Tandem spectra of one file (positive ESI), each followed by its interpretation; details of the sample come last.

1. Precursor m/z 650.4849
weak (0-4%) at m/z 56.9245 70.9211 92.9678 109.8884 112.9435 279.2229 284.2155 288.2641 295.1390 423.9491 451.7835 519.4423 647.1280.
medium (4-15%) at m/z 133.0860 213.2400 597.7526 633.4556 643.5079.
strong (15-50%) at m/z 650.4842 [C34H68NO10+ (precursor)].
very strong (50-100%) at m/z 307.2637 [C20H35O2+].
Ion C34H68NO10+, likely [M+NH4]+ of C34H64O10; structure open. Likely class: Fatty Acyls. This scan alone may not settle the call. Collision energy 15.
Chance of each structure for C34H64O10 [M+NH4]+: CCCCCC=CCC=CCCCCCCCC(=O)OCCOCCOCCOCCOCCOCCOCCOCCO (in silico) 0.15; not listed 0.85

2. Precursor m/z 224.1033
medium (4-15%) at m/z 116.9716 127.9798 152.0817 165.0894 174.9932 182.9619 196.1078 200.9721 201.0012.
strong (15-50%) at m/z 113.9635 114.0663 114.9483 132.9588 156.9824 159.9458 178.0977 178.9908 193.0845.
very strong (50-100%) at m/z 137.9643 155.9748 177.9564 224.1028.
Best ion formula, uncertain: C10H14N3O3+. Much of the strong signal is not assigned to this ion. Collision energy 30.

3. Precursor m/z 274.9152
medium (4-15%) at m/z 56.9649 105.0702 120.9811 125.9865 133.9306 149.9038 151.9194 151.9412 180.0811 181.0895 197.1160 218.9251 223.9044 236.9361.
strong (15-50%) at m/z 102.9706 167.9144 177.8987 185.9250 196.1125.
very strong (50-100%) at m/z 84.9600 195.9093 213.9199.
Reads as inorganic or metal-containing ion. Collision energy 40.

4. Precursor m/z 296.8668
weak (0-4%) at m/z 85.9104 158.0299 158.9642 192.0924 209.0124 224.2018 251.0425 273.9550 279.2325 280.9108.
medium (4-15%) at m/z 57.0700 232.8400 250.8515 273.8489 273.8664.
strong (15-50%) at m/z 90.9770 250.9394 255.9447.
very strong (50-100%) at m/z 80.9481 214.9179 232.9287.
Reads as inorganic or metal-containing ion. Collision energy 20.

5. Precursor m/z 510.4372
medium (4-15%) at m/z 59.0492 [C3H7O+] 87.0806 [C5H11O+] 99.1169 [C7H15+] 111.1169 [C8H15+] 113.1325 [C8H17+] 117.0910 [C6H13O2+] 169.1951 [C12H25+] 175.1329 [C9H19O3+] 188.8441 338.8582 359.3160.
strong (15-50%) at m/z 57.0699 [C4H9+] 71.0855 [C5H11+] 85.1014 [C6H13+] 89.0600 97.1012 [C7H13+] 133.0858 178.2280 213.2216 [C14H29O+] 257.2479 [C16H33O2+] 493.4091.
very strong (50-100%) at m/z 301.2738.
Ion C27H60NO7+, likely [M+NH4]+ of C27H56O7; structure open. Collision energy 20.

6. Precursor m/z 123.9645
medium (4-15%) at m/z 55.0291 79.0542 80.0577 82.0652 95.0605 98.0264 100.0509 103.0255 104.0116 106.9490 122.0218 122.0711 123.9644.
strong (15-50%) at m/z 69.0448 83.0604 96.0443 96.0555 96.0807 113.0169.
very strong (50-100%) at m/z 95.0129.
No confident match or formula. Collision energy 15.

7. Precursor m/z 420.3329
weak (0-4%) at m/z 61.9983 70.8958 73.9682 240.7992 320.7870 376.0419.
medium (4-15%) at m/z 55.8974 85.1015 [C6H13+] 149.0234 178.2287 285.2513 404.0928.
very strong (50-100%) at m/z 171.1383 [C10H19O2+].
Best ion formula, uncertain: C22H46NO6+. Collision energy 15.

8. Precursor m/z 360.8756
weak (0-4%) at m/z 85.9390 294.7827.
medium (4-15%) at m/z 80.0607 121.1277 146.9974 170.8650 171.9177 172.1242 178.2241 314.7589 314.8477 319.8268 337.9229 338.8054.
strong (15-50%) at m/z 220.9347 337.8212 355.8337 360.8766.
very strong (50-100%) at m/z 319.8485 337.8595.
Reads as inorganic or metal-containing ion. Collision energy 10.

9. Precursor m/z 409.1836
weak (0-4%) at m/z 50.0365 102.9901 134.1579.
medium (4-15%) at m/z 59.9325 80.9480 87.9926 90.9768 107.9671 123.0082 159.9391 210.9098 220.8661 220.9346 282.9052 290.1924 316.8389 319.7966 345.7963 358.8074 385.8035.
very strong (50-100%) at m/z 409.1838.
Ion formula C16H34KO9+; adduct and structure open. Another ion of the same compound would help confirm this. Collision energy 20.

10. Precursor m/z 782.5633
weak (0-4%) at m/z 179.0211.
medium (4-15%) at m/z 54.8993 89.0599 [C4H9O2+] 133.0861 [C6H13O3+] 175.0966 [C8H15O4+] 178.2277 252.7436 309.2799 [C20H37O2+] 376.7195 441.3279 514.8098 611.1982 622.1622 626.7203 636.5486 650.4846 [C34H68NO10+ loss of C6H12O3] 659.8912 705.1500 737.1453 755.5414.
very strong (50-100%) at m/z 307.2636 [C20H35O2+].
Ion C40H80NO13+, likely [M+NH4]+ of C40H76O13; structure open. This scan alone may not settle the call. Collision energy 25.
Chance of each structure for C40H76O13 [M+NH4]+: CCCCCC=CCC=CCCCCCCCC(=O)OCCOCCOCCOCCOCCOCCOCCOCCOCCOCCOCCO (in silico) 0.14; not listed 0.86

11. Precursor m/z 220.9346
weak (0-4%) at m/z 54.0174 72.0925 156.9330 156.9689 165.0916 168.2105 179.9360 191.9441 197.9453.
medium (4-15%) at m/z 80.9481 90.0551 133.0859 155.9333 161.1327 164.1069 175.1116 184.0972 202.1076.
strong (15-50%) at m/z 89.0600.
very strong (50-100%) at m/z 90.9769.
Reads as inorganic or metal-containing ion. This scan alone may not settle the call. Collision energy 20.

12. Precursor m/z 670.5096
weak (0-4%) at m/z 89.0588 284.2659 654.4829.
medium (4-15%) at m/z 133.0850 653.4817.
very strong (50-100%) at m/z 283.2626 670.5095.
Ion formula C34H72NO11+; adduct and structure open. Collision energy 10.

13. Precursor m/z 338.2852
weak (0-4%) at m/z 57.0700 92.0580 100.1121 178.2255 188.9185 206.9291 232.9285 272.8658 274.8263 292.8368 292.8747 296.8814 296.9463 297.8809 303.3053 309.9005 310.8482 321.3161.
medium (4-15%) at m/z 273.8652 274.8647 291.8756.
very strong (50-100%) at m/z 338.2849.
Small ions: 100.1121 C6H14N+, 57.0700 C4H9+. Collision energy 20.

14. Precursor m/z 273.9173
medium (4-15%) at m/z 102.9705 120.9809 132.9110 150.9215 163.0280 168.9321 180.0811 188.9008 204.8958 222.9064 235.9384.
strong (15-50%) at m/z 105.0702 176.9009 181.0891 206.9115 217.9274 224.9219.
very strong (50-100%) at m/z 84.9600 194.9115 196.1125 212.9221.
Reads as inorganic or metal-containing ion. Collision energy 30.

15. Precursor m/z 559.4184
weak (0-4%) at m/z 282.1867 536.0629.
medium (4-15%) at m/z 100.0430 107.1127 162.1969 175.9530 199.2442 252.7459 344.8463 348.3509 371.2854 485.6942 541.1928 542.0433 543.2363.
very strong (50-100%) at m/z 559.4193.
Ion formula C29H60NaO8+; adduct and structure open. Another ion of the same compound would help confirm this. Collision energy 20.

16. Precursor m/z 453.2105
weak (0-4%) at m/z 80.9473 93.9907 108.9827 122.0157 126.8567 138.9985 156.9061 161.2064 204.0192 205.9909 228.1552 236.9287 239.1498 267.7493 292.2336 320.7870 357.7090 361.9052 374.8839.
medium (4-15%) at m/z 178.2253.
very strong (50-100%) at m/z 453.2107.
Ion formula C18H38KO10+; adduct and structure open. Another ion of the same compound would help confirm this. Collision energy 20.

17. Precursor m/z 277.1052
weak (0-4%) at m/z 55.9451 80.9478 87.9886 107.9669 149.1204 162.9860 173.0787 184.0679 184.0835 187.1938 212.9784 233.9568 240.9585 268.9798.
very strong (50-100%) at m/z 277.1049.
Reads as inorganic or metal-containing ion. This scan alone may not settle the call. Collision energy 20.

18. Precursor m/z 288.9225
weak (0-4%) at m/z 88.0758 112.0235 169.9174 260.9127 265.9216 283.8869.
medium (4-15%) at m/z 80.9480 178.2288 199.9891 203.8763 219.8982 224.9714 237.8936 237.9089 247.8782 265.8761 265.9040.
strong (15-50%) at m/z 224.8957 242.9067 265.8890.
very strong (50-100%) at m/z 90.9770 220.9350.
Reads as inorganic or metal-containing ion. Collision energy 20.

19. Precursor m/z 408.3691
weak (0-4%) at m/z 128.9680 176.9855 177.1124 179.8438 209.1451 217.1012 227.9980 242.0666 270.1517 293.2045 348.4057 356.9630.
medium (4-15%) at m/z 80.9477 90.9767 200.8631 268.0021 351.0006.
strong (15-50%) at m/z 89.0599 133.0862 173.0784 228.9981.
very strong (50-100%) at m/z 195.1229 [C8H19O5+].
Ion C22H50NO5+, likely [M+NH4]+ of C22H46O5; structure open. This scan alone may not settle the call. Collision energy 20.
Chance of each structure for C22H46O5 [M+NH4]+: 2-[2-[2-(2-tetradecoxyethoxy)ethoxy]ethoxy]ethanol, CCCCCCCCCCCCCCOCCOCCOCCOCCO 0.25; not listed 0.75

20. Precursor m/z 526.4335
weak (0-4%) at m/z 50.9608 58.0665 259.7290.
medium (4-15%) at m/z 122.9331 167.0694 173.0784 185.0955 [C13H13O+] 339.9655 345.0493 348.4128 432.6979 510.3040.
strong (15-50%) at m/z 509.4044 [C27H57O8+ loss of NH3].
very strong (50-100%) at m/z 327.2013 [C14H31O8+ loss of C13H29N] 526.4313 [C27H60NO8+ (precursor)].
Ion C27H60NO8+, likely [M+NH4]+ of C27H56O8; structure open. Likely class: Organooxygen compounds. This scan alone may not settle the call. Collision energy 10.

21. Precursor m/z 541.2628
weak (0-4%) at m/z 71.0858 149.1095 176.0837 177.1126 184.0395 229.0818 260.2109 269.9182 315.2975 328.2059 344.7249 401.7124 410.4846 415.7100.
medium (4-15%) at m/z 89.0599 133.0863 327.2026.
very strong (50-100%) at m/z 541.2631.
Small ions: 133.0863 C6H13O3+, 89.0599 C4H9O2+, 71.0858 C5H11+. Possible markers: 133.0863 (polyethylene glycol unit), 89.0599 (polyethylene glycol unit). Collision energy 20.

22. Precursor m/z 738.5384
weak (0-4%) at m/z 143.1000 347.0259.
medium (4-15%) at m/z 81.0701 [C6H9+] 91.0725 133.0862 [C6H13O3+] 144.9262 150.9674 178.2273 204.1191 238.7289 333.7394 337.3650 368.7273 391.3415 [C22H47O5+] 599.7173 693.4838.
strong (15-50%) at m/z 89.0598 [C4H9O2+].
very strong (50-100%) at m/z 307.2635 [C20H35O2+].
Tentatively CCCCCC=CCC=CCCCCCCCC(=O)OCCOCCOCCOCCOCCOCCOCCOCCOCCOCCO or a related isomer (C38H72O12, [M+NH4]+). This scan alone may not settle the call. Collision energy 25.
Chance of each structure for C38H72O12 [M+NH4]+: CCCCCC=CCC=CCCCCCCCC(=O)OCCOCCOCCOCCOCCOCCOCCOCCOCCOCCO 0.65; not listed 0.35

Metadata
Organism listed for the study: Homo sapiens
Dataset: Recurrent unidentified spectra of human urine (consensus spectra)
